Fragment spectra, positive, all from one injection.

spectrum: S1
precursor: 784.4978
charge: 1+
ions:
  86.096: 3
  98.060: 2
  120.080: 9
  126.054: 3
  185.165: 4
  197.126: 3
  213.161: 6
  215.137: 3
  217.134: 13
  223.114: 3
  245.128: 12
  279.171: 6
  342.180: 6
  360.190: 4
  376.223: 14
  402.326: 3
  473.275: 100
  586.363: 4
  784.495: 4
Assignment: Ion C41H66N7O8+, likely [M+H]+ of C41H65N7O8; structure open. Elutes at 378 s.

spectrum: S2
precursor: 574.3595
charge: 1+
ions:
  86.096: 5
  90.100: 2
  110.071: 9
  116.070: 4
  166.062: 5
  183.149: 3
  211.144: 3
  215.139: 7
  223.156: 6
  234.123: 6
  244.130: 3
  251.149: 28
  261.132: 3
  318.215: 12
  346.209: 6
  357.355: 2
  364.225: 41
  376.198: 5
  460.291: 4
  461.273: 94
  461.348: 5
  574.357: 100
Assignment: Ion formula C30H48N5O6+; adduct and structure open. This scan alone may not settle the call. Elutes at 336 s.

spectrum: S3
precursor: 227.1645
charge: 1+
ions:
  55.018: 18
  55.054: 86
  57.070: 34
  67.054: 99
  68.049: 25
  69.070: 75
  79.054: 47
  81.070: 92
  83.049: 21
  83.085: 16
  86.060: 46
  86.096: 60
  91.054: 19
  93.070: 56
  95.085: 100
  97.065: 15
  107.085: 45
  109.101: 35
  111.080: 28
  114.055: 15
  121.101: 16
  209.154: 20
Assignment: Losses from the precursor: H2O to 209.154. Fragments with one fitting formula: 95.085 C7H11+, 81.070 C6H9+, 67.054 C5H7+. Formula: undetermined. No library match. Elutes at 346 s.

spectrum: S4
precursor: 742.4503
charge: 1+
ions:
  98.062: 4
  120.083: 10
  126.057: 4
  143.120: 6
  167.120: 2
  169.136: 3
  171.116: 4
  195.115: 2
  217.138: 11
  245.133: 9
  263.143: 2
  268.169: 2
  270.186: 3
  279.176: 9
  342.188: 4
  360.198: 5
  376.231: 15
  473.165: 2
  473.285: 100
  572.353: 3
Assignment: Ion C38H60N7O8+, likely [M+H]+ of C38H59N7O8; structure open. This scan alone may not settle the call. Elutes at 349 s.
Structure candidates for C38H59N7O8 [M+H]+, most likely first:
  CCC(C)C(NC(=O)C1CCCN1C(=O)C(Cc1ccccc1)NC(=O)C1CCCN1C(=O)CN)C(=O)NC(CC(C)C)C(=O)NC(C(=O)O)C(C)C 0.14
  CCC(C)C(NC(=O)C(NC(=O)C1CCCN1C(=O)C(Cc1ccccc1)NC(=O)C1CCCN1C(=O)CN)C(C)CC)C(=O)NC(C(=O)O)C(C)C 0.14
  none of these 0.72

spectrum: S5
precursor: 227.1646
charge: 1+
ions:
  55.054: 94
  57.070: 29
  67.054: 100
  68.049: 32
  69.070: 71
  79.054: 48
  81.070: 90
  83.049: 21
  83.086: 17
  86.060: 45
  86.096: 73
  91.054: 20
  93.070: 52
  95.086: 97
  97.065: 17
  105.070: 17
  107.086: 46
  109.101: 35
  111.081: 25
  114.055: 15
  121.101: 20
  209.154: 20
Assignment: Losses from the precursor: H2O to 209.154. Fragments with one fitting formula: 95.086 C7H11+, 67.054 C5H7+, 55.054 C4H7+. Formula: undetermined. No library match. Elutes at 383 s.

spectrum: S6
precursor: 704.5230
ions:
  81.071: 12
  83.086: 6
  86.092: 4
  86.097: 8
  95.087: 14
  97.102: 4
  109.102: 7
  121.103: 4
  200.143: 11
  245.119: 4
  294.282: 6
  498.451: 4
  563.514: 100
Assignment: Ion C38H75NO8P+, likely [M+H]+ of C38H74NO8P; structure open. Elutes at 373 s.
Structure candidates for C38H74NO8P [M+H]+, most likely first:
  CCCCCCCCCCCCCCCC(=O)OCC(COP(=O)(O)OCCN)OC(=O)CCCCCCCC1CC1CCCCCC 0.11
  CCCCCCCCCCCCCCCC(=O)OC(COC(=O)CCCCCCCC1CC1CCCCCC)COP(=O)(O)OCCN 0.05
  none of these 0.84

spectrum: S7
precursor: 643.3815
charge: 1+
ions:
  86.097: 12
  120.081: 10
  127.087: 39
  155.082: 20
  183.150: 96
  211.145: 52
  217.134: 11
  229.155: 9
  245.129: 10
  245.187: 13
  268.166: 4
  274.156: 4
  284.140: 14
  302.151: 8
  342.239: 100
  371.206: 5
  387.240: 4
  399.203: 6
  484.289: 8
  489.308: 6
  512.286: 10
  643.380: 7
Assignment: [M+H]+ of C33H50N6O7; a weak lead is CCC(C)C(NC(=O)C1CCCN1C(=O)C(Cc1ccccc1)NC(=O)C1CCCN1C(=O)CN)C(=O)NC(CC(C)C)C(=O)O or something close to it. Class: Polypeptides. Elutes at 345 s.
Structure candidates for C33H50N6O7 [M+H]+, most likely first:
  CCC(C)C(NC(=O)C(NC(=O)C1CCCN1C(=O)C(Cc1ccccc1)NC(=O)C1CCCN1C(=O)CN)C(C)CC)C(=O)O 0.09
  CCC(C)C(NC(=O)C1CCCN1C(=O)C(Cc1ccccc1)NC(=O)C1CCCN1C(=O)CN)C(=O)NC(CC(C)C)C(=O)O 0.03
  none of these 0.88

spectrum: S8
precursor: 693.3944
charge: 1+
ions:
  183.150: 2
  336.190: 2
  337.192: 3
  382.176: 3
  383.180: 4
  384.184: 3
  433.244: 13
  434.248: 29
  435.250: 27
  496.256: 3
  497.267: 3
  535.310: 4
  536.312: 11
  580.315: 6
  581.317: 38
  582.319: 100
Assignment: Ion C35H54N6NaO7+, likely [M+Na]+ of C35H54N6O7; structure open. This scan alone may not settle the call. Elutes at 338 s.
Structure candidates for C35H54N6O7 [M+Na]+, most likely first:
  CC(C)CC(NC(=O)C(Cc1ccccc1)NC(=O)C1CCCN1C(=O)C1CCCN1C(=O)C(NC(=O)C(N)C(C)C)C(C)C)C(=O)O 0.40
  CCC(C)C(NC(=O)C(Cc1ccccc1)NC(=O)C1CCCN1C(=O)C1CCCN1C(=O)C(NC(=O)C(N)C(C)C)C(C)C)C(=O)O (in silico) 0.05
  none of these 0.55

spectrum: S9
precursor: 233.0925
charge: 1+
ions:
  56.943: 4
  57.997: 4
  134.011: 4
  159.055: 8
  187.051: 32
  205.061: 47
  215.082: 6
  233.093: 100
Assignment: Losses from the precursor: H2O to 215.082, C2H4 to 205.061, C2H6O to 187.051. Main product ions: 205.061 C10H9N2O3+, 187.051 C10H7N2O2+, 159.055 C9H7N2O+. Tentatively nalidixic acid, CCn1cc(C(=O)O)c(=O)c2ccc(C)nc21 (C12H12N2O3, [M+H]+). Elutes at 382 s.
Structure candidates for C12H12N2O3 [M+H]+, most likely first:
  nalidixic acid, CCn1cc(C(=O)O)c(=O)c2ccc(C)nc21 0.66
  none of these 0.34

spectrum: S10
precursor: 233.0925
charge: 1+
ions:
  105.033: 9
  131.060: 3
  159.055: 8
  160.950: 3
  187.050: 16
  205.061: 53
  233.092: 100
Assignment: Losses from the precursor: C2H4 to 205.061, C2H6O to 187.050. Fragment formulas: 205.061 C10H9N2O3+, 187.050 C10H7N2O2+, 105.033 C7H5O+. Tentatively nalidixic acid, CCn1cc(C(=O)O)c(=O)c2ccc(C)nc21 (C12H12N2O3, [M+H]+). Elutes at 385 s.
Structure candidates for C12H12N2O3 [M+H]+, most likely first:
  nalidixic acid, CCn1cc(C(=O)O)c(=O)c2ccc(C)nc21 0.64
  none of these 0.36

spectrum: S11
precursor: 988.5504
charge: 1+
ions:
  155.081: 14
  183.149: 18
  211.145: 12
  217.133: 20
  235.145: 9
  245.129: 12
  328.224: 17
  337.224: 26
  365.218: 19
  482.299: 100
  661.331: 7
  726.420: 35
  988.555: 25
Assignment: Ion C51H74N9O11+, likely [M+H]+ of C51H73N9O11; structure open. Elutes at 351 s.

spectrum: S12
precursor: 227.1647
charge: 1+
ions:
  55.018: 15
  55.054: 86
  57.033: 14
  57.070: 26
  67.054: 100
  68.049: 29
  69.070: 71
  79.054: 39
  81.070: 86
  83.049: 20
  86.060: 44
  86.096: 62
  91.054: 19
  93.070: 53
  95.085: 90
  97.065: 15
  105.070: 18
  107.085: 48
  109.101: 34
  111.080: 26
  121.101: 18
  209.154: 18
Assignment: Losses from the precursor: H2O to 209.154. Fragments with one fitting formula: 95.085 C7H11+, 67.054 C5H7+, 55.054 C4H7+. Formula: undetermined. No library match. Elutes at 352 s.

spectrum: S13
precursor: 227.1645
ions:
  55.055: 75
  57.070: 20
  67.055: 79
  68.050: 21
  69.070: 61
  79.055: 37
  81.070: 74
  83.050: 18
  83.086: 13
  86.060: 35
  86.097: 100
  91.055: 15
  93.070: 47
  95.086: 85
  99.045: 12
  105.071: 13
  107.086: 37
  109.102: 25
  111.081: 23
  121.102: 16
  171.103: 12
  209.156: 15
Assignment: Fragments with one fitting formula: 95.086 C7H11+, 67.055 C5H7+, 55.055 C4H7+. Formula: undetermined. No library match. Elutes at 340 s.

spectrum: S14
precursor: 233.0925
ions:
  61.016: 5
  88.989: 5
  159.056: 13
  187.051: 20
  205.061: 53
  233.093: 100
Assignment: Losses from the precursor: C2H4 to 205.061, C2H6O to 187.051. Peaks explained: 205.061 C10H9N2O3+, 187.051 C10H7N2O2+. Tentatively nalidixic acid, CCn1cc(C(=O)O)c(=O)c2ccc(C)nc21 (C12H12N2O3, [M+H]+). Elutes at 366 s.
Structure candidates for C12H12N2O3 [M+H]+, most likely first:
  nalidixic acid, CCn1cc(C(=O)O)c(=O)c2ccc(C)nc21 0.65
  none of these 0.35

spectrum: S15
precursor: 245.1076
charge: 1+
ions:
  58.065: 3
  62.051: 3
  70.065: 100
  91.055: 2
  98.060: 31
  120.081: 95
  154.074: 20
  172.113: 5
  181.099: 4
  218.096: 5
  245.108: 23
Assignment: Fragments with one fitting formula: 120.081 C8H10N+, 98.060 C5H8NO+, 70.065 C4H8N+. Possible markers: 120.081 (phenylalanine immonium), 70.065 (proline immonium). Formula candidates: C9H17N4O2S+ (score 0.13, explains 86%). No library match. Elutes at 360 s.

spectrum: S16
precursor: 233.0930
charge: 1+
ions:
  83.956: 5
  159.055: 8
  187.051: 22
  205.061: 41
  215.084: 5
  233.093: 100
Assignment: Losses from the precursor: C2H4 to 205.061, C2H6O to 187.051. Fragments: 205.061 C10H9N2O3+, 187.051 C10H7N2O2+, 159.055 C9H7N2O+. Tentatively nalidixic acid, CCn1cc(C(=O)O)c(=O)c2ccc(C)nc21 (C12H12N2O3, [M+H]+). Class: Diazanaphthalenes. Elutes at 378 s.
Structure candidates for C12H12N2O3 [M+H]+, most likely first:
  nalidixic acid, CCn1cc(C(=O)O)c(=O)c2ccc(C)nc21 0.66
  none of these 0.34

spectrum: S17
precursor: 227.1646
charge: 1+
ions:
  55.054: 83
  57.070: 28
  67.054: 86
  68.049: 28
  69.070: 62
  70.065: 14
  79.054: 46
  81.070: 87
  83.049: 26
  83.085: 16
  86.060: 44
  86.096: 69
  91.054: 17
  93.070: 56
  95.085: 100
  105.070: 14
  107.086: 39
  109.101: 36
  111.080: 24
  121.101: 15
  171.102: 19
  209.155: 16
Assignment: Losses from the precursor: H2O to 209.155, C4H8 to 171.102. Fragments with one fitting formula: 95.085 C7H11+, 81.070 C6H9+, 67.054 C5H7+. Formula: undetermined. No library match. Elutes at 372 s.

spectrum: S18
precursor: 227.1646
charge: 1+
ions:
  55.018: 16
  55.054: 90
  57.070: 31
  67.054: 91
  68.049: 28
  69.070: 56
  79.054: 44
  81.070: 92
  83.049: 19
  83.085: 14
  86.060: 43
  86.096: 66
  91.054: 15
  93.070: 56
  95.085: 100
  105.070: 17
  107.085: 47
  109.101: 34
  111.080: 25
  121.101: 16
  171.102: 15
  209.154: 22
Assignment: Losses from the precursor: H2O to 209.154, C4H8 to 171.102. Fragments with one fitting formula: 95.085 C7H11+, 81.070 C6H9+, 67.054 C5H7+. Formula: undetermined. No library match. Elutes at 365 s.

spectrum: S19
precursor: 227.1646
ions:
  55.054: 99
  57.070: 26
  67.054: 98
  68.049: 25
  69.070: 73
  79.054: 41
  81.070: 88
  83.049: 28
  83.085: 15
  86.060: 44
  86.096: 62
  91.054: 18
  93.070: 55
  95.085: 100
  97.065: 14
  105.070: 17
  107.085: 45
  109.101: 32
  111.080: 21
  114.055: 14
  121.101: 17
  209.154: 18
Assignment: Losses from the precursor: H2O to 209.154. Fragments with one fitting formula: 95.085 C7H11+, 67.054 C5H7+, 55.054 C4H7+. Formula: undetermined. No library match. Elutes at 361 s.

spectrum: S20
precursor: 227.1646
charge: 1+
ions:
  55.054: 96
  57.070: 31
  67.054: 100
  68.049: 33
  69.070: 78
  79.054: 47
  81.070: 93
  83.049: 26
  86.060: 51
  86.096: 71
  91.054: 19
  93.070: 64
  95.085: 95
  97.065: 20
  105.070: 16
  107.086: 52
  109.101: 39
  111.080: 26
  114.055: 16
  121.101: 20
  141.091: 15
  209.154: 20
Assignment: Losses from the precursor: H2O to 209.154. Fragments with one fitting formula: 95.085 C7H11+, 67.054 C5H7+, 55.054 C4H7+. Formula: undetermined. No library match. Elutes at 379 s.

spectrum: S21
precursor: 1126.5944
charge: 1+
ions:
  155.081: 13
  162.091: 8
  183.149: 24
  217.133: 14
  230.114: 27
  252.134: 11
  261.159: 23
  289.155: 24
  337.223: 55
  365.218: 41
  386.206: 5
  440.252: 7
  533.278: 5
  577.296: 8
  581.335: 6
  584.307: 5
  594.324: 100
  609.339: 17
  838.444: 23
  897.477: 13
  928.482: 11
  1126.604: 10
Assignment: Ion formula probably C57H80N11O13+. Elutes at 340 s.

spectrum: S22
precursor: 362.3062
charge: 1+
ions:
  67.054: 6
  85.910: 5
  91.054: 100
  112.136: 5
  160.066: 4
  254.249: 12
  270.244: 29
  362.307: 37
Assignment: Fragments: 270.244 C16H32NO2+, 91.054 C7H7+, 67.054 C5H7+. Likely C[N+](C)(CCCCCCCCCCCCCC(=O)O)Cc1ccccc1 or a close isomer (C23H40NO2, [M]+). Elutes at 378 s.
Structure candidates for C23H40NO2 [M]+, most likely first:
  C[N+](C)(CCCCCCCCCCCCCC(=O)O)Cc1ccccc1 0.80
  none of these 0.20

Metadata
Sample origin: Escherichia coli
Instrument: Orbitrap ID-X
Extract: methanol pellet extraction
Method: Orbitrap ID-X LC-MS/MS
Medium: LB
Title: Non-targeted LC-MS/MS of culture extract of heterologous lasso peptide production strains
